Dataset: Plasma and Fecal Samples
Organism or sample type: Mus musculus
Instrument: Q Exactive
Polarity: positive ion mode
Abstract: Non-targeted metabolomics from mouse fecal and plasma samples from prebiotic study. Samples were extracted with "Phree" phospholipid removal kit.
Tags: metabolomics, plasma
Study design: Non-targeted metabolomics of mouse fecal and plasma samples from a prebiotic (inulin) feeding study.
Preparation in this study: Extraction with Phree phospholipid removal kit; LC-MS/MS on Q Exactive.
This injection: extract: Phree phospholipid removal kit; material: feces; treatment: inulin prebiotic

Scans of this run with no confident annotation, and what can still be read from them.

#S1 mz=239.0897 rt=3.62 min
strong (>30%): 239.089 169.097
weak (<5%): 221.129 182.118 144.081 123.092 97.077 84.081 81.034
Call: Best ion formula, uncertain: C10H16NaO5+. This ion alone may not settle the call.

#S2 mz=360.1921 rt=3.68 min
strong (>30%): 245.129 [C14H17N2O2+] 217.134 [C13H17N2O+] 213.124 [C10H17N2O3+] 120.081 [C8H10N+] 86.097 [C5H12N+]
medium (5-30%): 360.191 [C19H26N3O4+ precursor] 342.229 247.130 229.119 [C10H17N2O4+] 201.124 [C9H17N2O3+] 116.071 [C5H10NO2+] 98.061 [C5H8NO+]
weak (<5%): 324.218 183.113 [C9H15N2O2+] 174.113 [C8H16NO3+] 156.102 132.102 [C6H14NO2+] 130.087 [C6H12NO2+]
Call: [M+H]+ of C19H25N3O4; probably Phe-Pro-Pro, NC(Cc1ccccc1)C(=O)N1CCCC1C(=O)N1CCCC1C(=O)O or a near isomer. Likely class: Polypeptides. (p = 0.76).
Structure candidates for C19H25N3O4 [M+H]+, most likely first: Phe-Pro-Pro, NC(Cc1ccccc1)C(=O)N1CCCC1C(=O)N1CCCC1C(=O)O: 0.76; not listed: 0.24

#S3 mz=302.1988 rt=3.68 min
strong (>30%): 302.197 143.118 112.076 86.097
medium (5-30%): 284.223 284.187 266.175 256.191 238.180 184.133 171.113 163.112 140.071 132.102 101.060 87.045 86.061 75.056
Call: Small ions: 143.118 C7H15N2O+, 112.076 C6H10NO+, 101.060 C5H9O2+, 87.045 C4H7O2+, 86.097 C5H12N+, 86.061 C4H8NO+, 75.056 C2H7N2O+. Commonly read as 86.097 (leucine or isoleucine immonium), though other structures fit. Tentative formulas, best first: C14H29N3O2P+, score 0.12.
